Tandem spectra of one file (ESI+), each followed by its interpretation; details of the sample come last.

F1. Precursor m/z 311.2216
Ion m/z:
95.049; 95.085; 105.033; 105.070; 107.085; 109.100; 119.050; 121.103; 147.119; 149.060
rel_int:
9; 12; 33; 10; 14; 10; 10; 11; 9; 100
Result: Composition C18H31O4+; not identified further. A better scan would help confirm this. Confidence 0.97. RT = 5.5 min.
Peaks: 95.049: C6H7O+ | 95.085: C7H11+ | 105.033: C7H5O+ | 105.070: C8H9+ | 107.085: C8H11+ | 109.100: C8H13+ | 119.050: C8H7O+ loss of C10H24O3 | 121.103: C9H13+ loss of C9H18O4 | 147.119: C11H15+ loss of C7H16O4 | 149.060: C9H9O2+ loss of C9H22O2

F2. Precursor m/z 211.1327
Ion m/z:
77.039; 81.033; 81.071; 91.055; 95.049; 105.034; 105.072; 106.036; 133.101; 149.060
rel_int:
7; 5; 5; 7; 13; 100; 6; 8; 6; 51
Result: C12H19O3+; most likely C12H18O3 as [M+H]+. No structure assigned. Confidence 0.85. RT = 4.9 min.
Peaks: 77.039: C6H5+ loss of C6H14O3 | 81.033: C5H5O+ loss of C7H14O2 | 81.071: C6H9+ loss of C6H10O3 | 91.055: C7H7+ loss of C5H12O3 | 95.049: C6H7O+ loss of C6H12O2 | 105.034: C7H5O+ loss of C5H14O2 | 133.101: C10H13+ loss of C2H6O3 | 149.060: C9H9O2+ loss of C3H10O

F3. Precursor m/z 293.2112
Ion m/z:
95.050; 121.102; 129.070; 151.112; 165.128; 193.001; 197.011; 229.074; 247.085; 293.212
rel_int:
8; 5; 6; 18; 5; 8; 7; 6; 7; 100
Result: Best ion formula, uncertain: C18H29O3+. Confidence 0.80. RT = 6.3 min.
Peaks: 95.050: C6H7O+ loss of C12H22O2 | 121.102: C9H13+ loss of C9H16O3 | 129.070: C10H9+ loss of C8H20O3 | 151.112: C10H15O+ loss of C8H14O2 | 165.128: C11H17O+ loss of C7H12O2 | 293.212: C18H29O3+ precursor

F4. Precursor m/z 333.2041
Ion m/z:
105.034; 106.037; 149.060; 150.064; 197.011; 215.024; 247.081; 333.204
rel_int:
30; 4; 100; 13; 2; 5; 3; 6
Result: Best ion formula, uncertain: C20H29O4+. A better scan would help confirm this. Confidence 0.79. RT = 5.7 min.
Peaks: 105.034: C7H5O+ | 149.060: C9H9O2+ loss of C11H20O2 | 333.204: C20H29O4+ precursor

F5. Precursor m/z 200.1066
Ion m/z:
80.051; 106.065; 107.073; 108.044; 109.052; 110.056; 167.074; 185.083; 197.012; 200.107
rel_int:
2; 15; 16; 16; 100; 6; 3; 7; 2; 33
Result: [M+H]+ of C13H13NO; a weak lead is 3-(4-methylanilino)phenol, Cc1ccc(Nc2cccc(O)c2)cc1 or something close to it. Class: Benzene and substituted derivatives. Confidence 0.50. RT = 5.1 min.
Peaks: 106.065: C7H8N+ loss of C6H6O | 108.044: C6H6NO+ loss of C7H8 | 200.107: C13H14NO+ precursor

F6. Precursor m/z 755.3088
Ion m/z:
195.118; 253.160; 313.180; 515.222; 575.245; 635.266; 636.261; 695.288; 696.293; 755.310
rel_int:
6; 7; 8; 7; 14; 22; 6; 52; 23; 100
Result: Best ion formula, uncertain: C34H52NaO17+. Confidence 0.67. RT = 5.6 min.
Peaks: 195.118: C15H15+ | 253.160: C18H21O+ | 515.222: C26H36NaO9+ | 575.245: C28H40NaO11+ loss of C6H12O6 | 695.288: C32H48NaO15+ loss of C2H4O2 | 755.310: C34H52NaO17+ precursor

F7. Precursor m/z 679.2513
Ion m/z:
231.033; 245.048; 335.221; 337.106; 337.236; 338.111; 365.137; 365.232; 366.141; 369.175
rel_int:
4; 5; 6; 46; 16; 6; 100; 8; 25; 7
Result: C38H40NaO10+; most likely C19H20O5 as [2M+Na]+. No structure assigned. Another ion of the same compound would help confirm this. Confidence 0.73. RT = 6.3 min.
Peaks: 231.033: C5H11O10+ | 245.048: C6H13O10+ | 369.175: C15H29O10+

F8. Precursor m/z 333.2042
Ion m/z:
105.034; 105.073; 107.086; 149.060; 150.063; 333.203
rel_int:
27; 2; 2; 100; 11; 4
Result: Best ion formula, uncertain: C20H29O4+. A better scan would help confirm this. Confidence 0.82. RT = 5.5 min.
Peaks: 105.034: C7H5O+ | 149.060: C9H9O2+ loss of C11H20O2 | 333.203: C20H29O4+ precursor

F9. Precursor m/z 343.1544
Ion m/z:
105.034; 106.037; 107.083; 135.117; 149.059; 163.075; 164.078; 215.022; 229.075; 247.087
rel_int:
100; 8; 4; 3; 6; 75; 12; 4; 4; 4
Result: [M+H]+ of C20H22O5; best candidate, uncertain: Di(propylene glycol) dibenzoate, CC(COCC(C)OC(=O)c1ccccc1)OC(=O)c1ccccc1. Class: Benzene and substituted derivatives. Confidence 0.59. RT = 5.1 min.
Possible structures for C20H22O5 [M+H]+ (probability): 0.59 Di(propylene glycol) dibenzoate, CC(COCC(C)OC(=O)c1ccccc1)OC(=O)c1ccccc1 | 0.11 2-(2-benzoyloxypropoxy)propyl benzoate, CC(COC(=O)c1ccccc1)OCC(C)OC(=O)c1ccccc1 | 0.10 3-(3-benzoyloxypropoxy)propyl benzoate, O=C(OCCCOCCCOC(=O)c1ccccc1)c1ccccc1 | 0.09 2-(1-benzoyloxypropan-2-yloxy)propyl benzoate, CC(COC(=O)c1ccccc1)OC(C)COC(=O)c1ccccc1 | 0.11 something else
Peaks: 105.034: C7H5O+ | 149.059: C9H9O2+ loss of C11H14O3 | 163.075: C10H11O2+ loss of C10H12O3

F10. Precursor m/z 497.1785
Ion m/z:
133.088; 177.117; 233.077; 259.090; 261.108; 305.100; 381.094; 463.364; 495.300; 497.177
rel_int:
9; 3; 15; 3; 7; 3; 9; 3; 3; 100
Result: C25H30NaO9+; most likely C25H30O9 as [M+Na]+. No structure assigned. A better scan would help confirm this. Confidence 0.86. RT = 5.7 min.
Peaks: 233.077: C11H14NaO4+ | 261.108: C13H18NaO4+ | 381.094: C19H18NaO7+ loss of C6H12O2 | 497.177: C25H30NaO9+ precursor

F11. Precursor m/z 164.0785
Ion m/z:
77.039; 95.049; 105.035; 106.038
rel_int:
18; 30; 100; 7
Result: C10H11O2+; most likely C10H10O2 as [M+H]+. No structure assigned. What was isolated is the M+1 isotope of that ion. Confidence 0.91. RT = 4.6 min

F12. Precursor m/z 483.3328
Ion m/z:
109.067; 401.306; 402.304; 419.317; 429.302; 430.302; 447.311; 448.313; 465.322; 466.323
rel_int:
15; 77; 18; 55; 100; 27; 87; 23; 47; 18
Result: C27H47O7+; most likely C27H46O7 as [M+H]+. No structure assigned. Confidence 0.76. RT = 6.5 min.
Peaks: 401.306: C26H41O3+ loss of CH6O4 | 419.317: C26H43O4+ loss of CH2O2 + H2O | 429.302: C27H41O4+ loss of 3 H2O | 447.311: C27H43O5+ loss of 2 H2O | 465.322: C27H45O6+ loss of H2O

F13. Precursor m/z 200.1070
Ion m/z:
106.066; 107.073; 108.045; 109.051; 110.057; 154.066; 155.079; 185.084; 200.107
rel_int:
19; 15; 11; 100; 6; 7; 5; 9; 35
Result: [M+H]+ of C13H13NO; a weak lead is 3-(4-methylanilino)phenol, Cc1ccc(Nc2cccc(O)c2)cc1 or something close to it. Class: Benzene and substituted derivatives. Confidence 0.51. RT = 5.1 min.
Peaks: 106.066: C7H8N+ loss of C6H6O | 108.045: C6H6NO+ loss of C7H8 | 154.066: C11H8N+ loss of C2H6O | 200.107: C13H14NO+ precursor

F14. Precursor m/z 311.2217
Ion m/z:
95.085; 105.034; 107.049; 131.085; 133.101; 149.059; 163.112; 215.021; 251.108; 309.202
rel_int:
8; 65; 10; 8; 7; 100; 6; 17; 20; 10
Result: Best ion formula, uncertain: C18H31O4+. Confidence 0.82. RT = 4.5 min.
Peaks: 95.085: C7H11+ | 105.034: C7H5O+ | 107.049: C7H7O+ | 131.085: C10H11+ loss of C8H20O4 | 133.101: C10H13+ loss of C8H18O4 | 149.059: C9H9O2+ loss of C9H22O2 | 163.112: C11H15O+ loss of C7H16O3

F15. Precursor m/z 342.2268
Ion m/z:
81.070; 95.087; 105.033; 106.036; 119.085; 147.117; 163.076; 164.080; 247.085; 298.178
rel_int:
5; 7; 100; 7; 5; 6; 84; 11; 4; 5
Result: C18H32NO5+; most likely C18H28O5 as [M+NH4]+. No structure assigned. Confidence 0.84. RT = 5.6 min.
Possible structures for C18H28O5 [M+NH4]+ (probability): 0.24 2-[2-(2-ethoxypropoxy)propoxy]propyl benzoate, CCOC(C)COC(C)COC(C)COC(=O)c1ccccc1 | 0.05 CC(C)OCC(C)OCCOCC(C)OC(=O)c1ccccc1 | 0.71 something else
Peaks: 81.070: C6H9+ | 95.087: C7H11+ | 105.033: C7H5O+ | 119.085: C9H11+ | 147.117: C11H15+ loss of C7H17NO5 | 163.076: C10H11O2+ loss of C8H21NO3

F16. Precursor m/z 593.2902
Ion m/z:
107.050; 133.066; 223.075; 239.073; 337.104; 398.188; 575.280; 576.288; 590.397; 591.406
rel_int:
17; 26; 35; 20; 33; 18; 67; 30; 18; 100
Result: Best ion formula, uncertain: C38H41O6+. A better scan would help confirm this. Confidence 0.67. RT = 6.0 min.
Peaks: 107.050: C7H7O+ | 133.066: C9H9O+ | 223.075: C15H11O2+ | 337.104: C20H17O5+ | 575.280: C38H39O5+ loss of H2O

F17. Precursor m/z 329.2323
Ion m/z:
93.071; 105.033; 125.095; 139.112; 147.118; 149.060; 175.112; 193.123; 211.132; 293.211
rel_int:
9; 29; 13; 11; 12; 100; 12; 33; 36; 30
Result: A weak lead: FA 18:2;O3, C18H32O5, [M+H]+. Confidence 0.58. RT = 5.0 min.
Peaks: 93.071: C7H9+ | 105.033: C7H5O+ | 125.095: C8H13O+ | 139.112: C9H15O+ loss of C9H18O4 | 147.118: C11H15+ loss of C7H18O5 | 149.060: C9H9O2+ loss of C9H24O3 | 175.112: C12H15O+ loss of C6H18O4 | 211.132: C12H19O3+ loss of C6H14O2 | 293.211: C18H29O3+ loss of 2 H2O

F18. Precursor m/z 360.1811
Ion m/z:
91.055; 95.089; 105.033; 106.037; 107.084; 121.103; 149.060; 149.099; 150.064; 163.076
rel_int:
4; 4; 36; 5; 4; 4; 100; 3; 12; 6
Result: Best ion formula, uncertain: C20H26NO5+. Confidence 0.53. RT = 6.0 min.
Peaks: 105.033: C7H5O+ | 107.084: C8H11+ | 149.060: C9H9O2+ | 163.076: C10H11O2+ loss of C10H15NO3

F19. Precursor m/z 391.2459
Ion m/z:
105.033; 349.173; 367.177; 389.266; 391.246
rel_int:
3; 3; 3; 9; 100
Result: Best ion formula, uncertain: C23H35O5+. A better scan would help confirm this. RT = 6.3 min

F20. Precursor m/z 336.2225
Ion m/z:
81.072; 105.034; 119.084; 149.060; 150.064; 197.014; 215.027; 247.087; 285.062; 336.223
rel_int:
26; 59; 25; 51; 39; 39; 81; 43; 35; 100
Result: Low-mass fragments fit 81.072 C6H9+. RT = 5.7 min

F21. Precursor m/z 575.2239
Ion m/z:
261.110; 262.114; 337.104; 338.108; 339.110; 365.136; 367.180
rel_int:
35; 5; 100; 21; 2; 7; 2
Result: Best ion formula, uncertain: C31H36NaO9+. Confidence 0.60. RT = 4.5 min

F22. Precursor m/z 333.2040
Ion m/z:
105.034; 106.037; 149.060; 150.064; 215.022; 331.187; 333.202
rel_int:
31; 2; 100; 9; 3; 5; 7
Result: Best ion formula, uncertain: C18H30NaO4+. Another ion of the same compound would help confirm this. Confidence 0.76. RT = 6.4 min.
Peaks: 105.034: C7H5O+ | 149.060: C9H9O2+ loss of C9H21NaO2 | 333.202: C18H30NaO4+ precursor

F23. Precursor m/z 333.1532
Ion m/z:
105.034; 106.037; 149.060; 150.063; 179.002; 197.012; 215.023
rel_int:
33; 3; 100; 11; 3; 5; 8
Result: [M+NH4]+ of C18H18O5; best candidate, uncertain: Diethylene glycol dibenzoate, O=C(OCCOCCOC(=O)c1ccccc1)c1ccccc1. What was isolated is the M+1 isotope of that ion. Confidence 0.69. RT = 6.0 min

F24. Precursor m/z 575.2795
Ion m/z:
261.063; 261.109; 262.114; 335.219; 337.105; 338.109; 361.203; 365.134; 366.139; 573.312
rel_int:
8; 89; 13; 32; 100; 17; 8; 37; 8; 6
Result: Tentative formulas, best first: C30H43N2O7S+ 0.09. RT = 5.7 min

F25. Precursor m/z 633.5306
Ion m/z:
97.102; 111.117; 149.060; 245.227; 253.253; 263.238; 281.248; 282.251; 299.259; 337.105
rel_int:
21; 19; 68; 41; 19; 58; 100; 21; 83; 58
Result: Best ion formula, uncertain: C36H73O8+. A better scan would help confirm this. Confidence 0.90. RT = 6.1 min.
Peaks: 97.102: C7H13+ | 111.117: C8H15+ | 149.060: C9H9O2+ | 245.227: C18H29+ | 253.253: C17H33O+ | 263.238: C18H31O+ | 281.248: C18H33O2+ | 299.259: C18H35O3+

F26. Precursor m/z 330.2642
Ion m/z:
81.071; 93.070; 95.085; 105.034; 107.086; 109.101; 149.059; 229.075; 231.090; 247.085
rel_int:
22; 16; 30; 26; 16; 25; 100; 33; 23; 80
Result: C18H36NO4+; most likely C18H32O4 as [M+NH4]+. No structure assigned. Confidence 0.72. RT = 5.9 min.
Peaks: 81.071: C6H9+ | 93.070: C7H9+ | 95.085: C7H11+ | 105.034: C7H5O+ | 107.086: C8H11+ | 109.101: C8H13+ | 149.059: C9H9O2+ loss of C9H27NO2

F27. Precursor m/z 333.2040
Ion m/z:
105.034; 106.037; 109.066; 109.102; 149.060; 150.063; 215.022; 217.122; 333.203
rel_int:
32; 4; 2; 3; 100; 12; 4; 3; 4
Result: Best ion formula, uncertain: C20H29O4+. A better scan would help confirm this. Confidence 0.80. RT = 5.6 min.
Peaks: 105.034: C7H5O+ | 149.060: C9H9O2+ loss of C11H20O2 | 333.203: C20H29O4+ precursor

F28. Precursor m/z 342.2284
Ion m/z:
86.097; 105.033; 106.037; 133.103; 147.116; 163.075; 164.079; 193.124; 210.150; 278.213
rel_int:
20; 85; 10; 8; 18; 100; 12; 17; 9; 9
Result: C18H32NO5+; most likely C18H28O5 as [M+NH4]+. No structure assigned. A better scan would help confirm this. Confidence 0.80. RT = 5.8 min.
Possible structures for C18H28O5 [M+NH4]+ (probability): 0.17 2-[2-(2-ethoxypropoxy)propoxy]propyl benzoate, CCOC(C)COC(C)COC(C)COC(=O)c1ccccc1 | 0.04 CC(C)OCC(C)OCCOCC(C)OC(=O)c1ccccc1 | 0.79 something else
Peaks: 105.033: C7H5O+ | 133.103: C10H13+ | 147.116: C11H15+ loss of C7H17NO5 | 163.075: C10H11O2+ loss of C8H21NO3 | 193.124: C12H17O2+ loss of C6H15NO3 | 210.150: C12H20NO2+ loss of C6H12O3 | 278.213: C17H28NO2+ loss of CH2O2 + H2O

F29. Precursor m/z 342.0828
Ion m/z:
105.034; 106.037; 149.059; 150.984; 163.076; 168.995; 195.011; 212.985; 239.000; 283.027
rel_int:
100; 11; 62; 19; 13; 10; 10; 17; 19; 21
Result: Reads as calcium adduct ion (CaC17H19N2OCl+). Confidence 0.55. RT = 6.0 min

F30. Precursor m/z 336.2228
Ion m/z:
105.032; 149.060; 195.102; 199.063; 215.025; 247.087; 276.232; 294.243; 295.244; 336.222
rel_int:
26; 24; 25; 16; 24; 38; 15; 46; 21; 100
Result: No annotation. RT = 5.9 min

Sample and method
Sample origin: Homo sapiens
Instrument: maXis
Study design: Untargeted metabolomics of late preterm infants sampled at three body sites: skin, oral cavity and stool. The design compares the metabolite profiles of the body sites, with solvent and swab blanks and standard mixes as controls.
Preparation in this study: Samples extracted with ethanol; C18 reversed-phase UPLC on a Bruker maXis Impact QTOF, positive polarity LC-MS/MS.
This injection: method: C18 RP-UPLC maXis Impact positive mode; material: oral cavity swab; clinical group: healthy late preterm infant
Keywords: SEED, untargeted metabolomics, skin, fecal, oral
